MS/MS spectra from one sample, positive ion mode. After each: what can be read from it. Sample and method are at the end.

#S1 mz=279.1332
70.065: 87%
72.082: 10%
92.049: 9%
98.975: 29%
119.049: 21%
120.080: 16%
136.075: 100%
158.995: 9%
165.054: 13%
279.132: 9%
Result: C14H19N2O4+; most likely C14H18N2O4 as [M+H]+. No structure assigned. Class: Carboxylic acids and derivatives. Estimated probability 0.87. Retention time: 0.5 min.
Candidates for C14H18N2O4 [M+H]+, with the chance of each: 14% tyrosyl-proline, NC(Cc1ccc(O)cc1)C(=O)N1CCCC1C(=O)O; 8% prolyltyrosine, O=C(O)C(Cc1ccc(O)cc1)NC(=O)C1CCCN1; 3% C=CCC(N)C(=O)NC(Cc1ccc(O)cc1)C(=O)O (in silico); 75% not listed
Assigned peaks: 70.065 C4H8N+; 72.082 C4H10N+; 92.049 C6H6N+; 119.049 C8H7O+; 120.080 C8H10N+; 136.075 C8H10NO+; 165.054 C9H9O3+; 279.132 C14H19N2O4+ precursor

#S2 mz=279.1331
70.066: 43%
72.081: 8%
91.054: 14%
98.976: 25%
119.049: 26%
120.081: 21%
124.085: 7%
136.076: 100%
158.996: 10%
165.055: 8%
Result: C14H19N2O4+; most likely C14H18N2O4 as [M+H]+. No structure assigned. Class: Carboxylic acids and derivatives. Estimated probability 0.89. Retention time: 0.6 min.
Assigned peaks: 70.066 C4H8N+; 72.081 C4H10N+; 91.054 C7H7+; 119.049 C8H7O+; 120.081 C8H10N+; 136.076 C8H10NO+; 165.055 C9H9O3+

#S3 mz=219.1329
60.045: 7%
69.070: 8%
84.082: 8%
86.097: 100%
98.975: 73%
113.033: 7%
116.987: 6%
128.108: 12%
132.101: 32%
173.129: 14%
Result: C9H19N2O4+; most likely C9H18N2O4 as [M+H]+. No structure assigned. Class: Carboxylic acids and derivatives. Estimated probability 0.81. Retention time: 0.6 min.
Assigned peaks: 60.045 C2H6NO+; 69.070 C5H9+; 86.097 C5H12N+; 132.101 C6H14NO2+ (loss of C3H5NO2); 173.129 C8H17N2O2+ (loss of CH2O2)

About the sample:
MS platform: impact
Time: 72 h
Setting: static 24-well plate, 37 C
Medium: Cordwell artificial sputum medium
Run type: medium control
Dataset: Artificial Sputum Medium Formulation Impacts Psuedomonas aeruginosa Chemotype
